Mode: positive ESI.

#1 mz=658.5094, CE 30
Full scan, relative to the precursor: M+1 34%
89.0601:83[C4H9O2+] 98.9825:22 133.0858:100[C6H13O3+] 164.1270:26 271.8156:20 302.7877:25 303.8084:22 315.7252:27 441.7098:21
Call: Ion formula probably C33H72NO11+. (p = 0.69). RT = 8.1 min.
Candidates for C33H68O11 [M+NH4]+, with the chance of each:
- C13-Alcohol-10-ethoxylate, CCCCCCCCCCCCCOCCOCCOCCOCCOCCOCCOCCOCCOCCOCCO, p=0.16
- something else, p=0.84

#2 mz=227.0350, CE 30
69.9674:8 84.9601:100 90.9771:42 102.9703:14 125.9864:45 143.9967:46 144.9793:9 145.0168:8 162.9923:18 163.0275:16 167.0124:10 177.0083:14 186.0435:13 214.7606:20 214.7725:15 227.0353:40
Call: Reads as inorganic or metal-containing ion. (p = 0.80) The spectrum may be mixed. RT = 8.1 min

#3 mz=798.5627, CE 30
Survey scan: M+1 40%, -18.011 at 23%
121.0289:13[C7H5O2+] 178.0235:13 184.0732:100[C5H15NO4P+] 302.7952:56 527.3581:14 573.7877:15
Call: Ion formula probably C44H81NO9P+. (p = 0.69). RT = 8.1 min

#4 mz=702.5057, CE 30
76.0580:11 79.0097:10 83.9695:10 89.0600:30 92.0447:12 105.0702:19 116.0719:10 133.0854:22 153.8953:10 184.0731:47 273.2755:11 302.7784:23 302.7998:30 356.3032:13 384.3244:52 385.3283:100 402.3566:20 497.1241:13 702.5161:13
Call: Ion formula probably C38H73NO8P+. The spectrum may be mixed. RT = 8.1 min

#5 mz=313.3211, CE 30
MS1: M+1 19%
58.9268:36 118.0542:47 142.1590:81[C9H20N+] 172.1691:72[C10H22NO+] 302.7957:55 313.3208:100[precursor]
Call: Ion formula probably C19H41N2O+. (p = 0.67). RT = 8.1 min

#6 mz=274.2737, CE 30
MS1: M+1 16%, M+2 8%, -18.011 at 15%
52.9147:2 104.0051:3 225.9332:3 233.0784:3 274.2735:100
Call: The ion is C16H36NO2+. This scan alone may not settle the call. RT = 8.1 min

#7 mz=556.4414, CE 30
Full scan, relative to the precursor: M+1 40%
53.9529:28 89.0601:96[C4H9O2+] 133.0859:100[C6H13O3+] 211.7537:33 302.7864:40 312.9216:32
Call: Ion C28H62NO9+, likely [M+NH4]+ of C28H58O9; structure open. Class: Organooxygen compounds. (p = 0.83). RT = 8.2 min.
Candidates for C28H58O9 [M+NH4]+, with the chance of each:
- Octaethylene glycol monododecyl ether, CCCCCCCCCCCCOCCOCCOCCOCCOCCOCCOCCOCCO, p=0.46
- CCCCCCOCCOCCOCCOCCOCCOCCOCCOCCOCCCCCC, p=0.10
- CCCCCCCOCCOCCOCCOCCOCCOCCOCCOCCOCCCCC, p=0.08
- something else, p=0.36

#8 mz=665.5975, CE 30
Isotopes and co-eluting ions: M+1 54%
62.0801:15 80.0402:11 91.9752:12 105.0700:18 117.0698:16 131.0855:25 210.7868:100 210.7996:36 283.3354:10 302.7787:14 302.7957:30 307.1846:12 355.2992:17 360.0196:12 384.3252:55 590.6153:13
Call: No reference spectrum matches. No confident formula. RT = 8.2 min

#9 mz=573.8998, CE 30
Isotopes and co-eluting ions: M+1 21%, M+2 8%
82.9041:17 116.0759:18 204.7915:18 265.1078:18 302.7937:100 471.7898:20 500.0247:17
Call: Reads as inorganic or metal-containing ion. (p = 0.65). RT = 8.2 min

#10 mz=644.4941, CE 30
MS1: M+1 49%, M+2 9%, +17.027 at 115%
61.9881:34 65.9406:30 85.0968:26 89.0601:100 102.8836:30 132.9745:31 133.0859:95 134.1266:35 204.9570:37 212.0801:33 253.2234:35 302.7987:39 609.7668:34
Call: Ion formula probably C32H70NO11+. Much of the strong signal is not assigned to this ion. RT = 8.2 min

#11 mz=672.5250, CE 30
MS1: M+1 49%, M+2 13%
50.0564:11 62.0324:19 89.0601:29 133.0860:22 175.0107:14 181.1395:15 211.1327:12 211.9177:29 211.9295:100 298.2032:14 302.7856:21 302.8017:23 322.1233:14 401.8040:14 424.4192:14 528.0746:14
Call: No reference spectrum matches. No confident formula. RT = 8.2 min

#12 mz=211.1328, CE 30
76.9865:21 86.9930:24 105.0337:63[C7H5O+] 123.0804:32[C8H11O+ (C4H8O2 lost)] 128.0192:66 146.0300:23 147.0496:29 149.0597:100[C9H9O2+ (C3H10O lost)] 151.0751:34[C9H11O2+ (C3H8O lost)] 153.0906:35[C9H13O2+ (C3H6O lost)] 175.9657:19 211.1327:79[precursor]
Call: Ion C12H19O3+, likely [M+H]+ of C12H18O3; structure open. (p = 0.72) The spectrum may be mixed. RT = 8.2 min

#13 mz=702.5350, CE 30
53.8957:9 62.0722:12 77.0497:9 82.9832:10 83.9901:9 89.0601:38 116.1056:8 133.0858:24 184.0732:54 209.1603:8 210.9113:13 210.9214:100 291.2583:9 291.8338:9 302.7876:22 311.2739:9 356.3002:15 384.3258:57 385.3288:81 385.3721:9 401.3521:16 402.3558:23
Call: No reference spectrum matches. No confident formula. The spectrum may be mixed. RT = 8.2 min

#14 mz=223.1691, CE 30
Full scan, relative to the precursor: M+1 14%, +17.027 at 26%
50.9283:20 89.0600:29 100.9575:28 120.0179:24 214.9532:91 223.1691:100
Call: Ion formula probably C14H23O2+. This scan alone may not settle the call. Much of the strong signal is not assigned to this ion. RT = 8.2 min

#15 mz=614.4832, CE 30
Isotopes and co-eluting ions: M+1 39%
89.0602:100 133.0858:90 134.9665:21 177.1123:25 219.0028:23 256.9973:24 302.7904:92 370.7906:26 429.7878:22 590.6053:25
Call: Ion formula probably C31H68NO10+. RT = 8.3 min

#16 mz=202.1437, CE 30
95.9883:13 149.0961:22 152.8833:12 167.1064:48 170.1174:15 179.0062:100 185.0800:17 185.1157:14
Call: Ion C10H20NO3+, likely [M+NH4]+ of C10H16O3; structure open. The spectrum may be mixed. RT = 8.3 min

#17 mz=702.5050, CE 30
86.0830:10 89.0601:50 105.0710:12[C8H9+] 133.0854:19 184.0730:88[C5H15NO4P+] 215.1456:30 249.8361:10 358.9808:14 384.3248:67 385.3285:100 401.3517:21 429.7661:15 642.9631:12 691.8810:13
Call: Ion formula probably C38H73NO8P+. This scan alone may not settle the call. (p = 0.73) The spectrum may be mixed. RT = 8.3 min

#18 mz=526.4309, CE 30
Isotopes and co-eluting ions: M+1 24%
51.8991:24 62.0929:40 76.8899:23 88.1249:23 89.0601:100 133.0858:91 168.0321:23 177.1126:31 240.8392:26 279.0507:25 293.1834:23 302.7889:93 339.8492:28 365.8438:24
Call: Ion formula probably C27H60NO8+. The call may need more than this one scan. Much of the strong signal is not assigned to this ion. RT = 8.3 min

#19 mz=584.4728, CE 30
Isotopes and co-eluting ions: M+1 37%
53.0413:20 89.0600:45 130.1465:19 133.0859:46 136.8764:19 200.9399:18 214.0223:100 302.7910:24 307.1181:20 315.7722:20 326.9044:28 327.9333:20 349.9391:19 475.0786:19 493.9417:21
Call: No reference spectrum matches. No confident formula. RT = 8.3 min

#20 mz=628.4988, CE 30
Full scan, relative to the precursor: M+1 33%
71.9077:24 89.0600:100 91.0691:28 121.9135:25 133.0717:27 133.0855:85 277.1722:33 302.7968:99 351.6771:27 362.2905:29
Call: Ion formula probably C32H70NO10+. RT = 8.3 min

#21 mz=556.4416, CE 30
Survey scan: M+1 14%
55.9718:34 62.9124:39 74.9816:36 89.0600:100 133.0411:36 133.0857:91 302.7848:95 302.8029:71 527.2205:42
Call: Ion C28H62NO9+, likely [M+NH4]+ of C28H58O9; structure open. Much of the strong signal is not assigned to this ion. RT = 8.3 min

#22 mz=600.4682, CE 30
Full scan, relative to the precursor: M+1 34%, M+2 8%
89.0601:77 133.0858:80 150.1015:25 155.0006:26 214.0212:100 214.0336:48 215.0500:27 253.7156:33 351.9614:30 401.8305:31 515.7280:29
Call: Ion formula probably C30H66NO10+. RT = 8.3 min

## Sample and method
Mass spectrometer: Thermo Q Exactive HF-X Orbitrap
Sample: run type: pooled QC; method: data-dependent MS2, positive mode; chromatography: Reversed phase; Thermo Accucore C30 (150 x 2.1mm,2.6um); material: Hep3B Cells
Project: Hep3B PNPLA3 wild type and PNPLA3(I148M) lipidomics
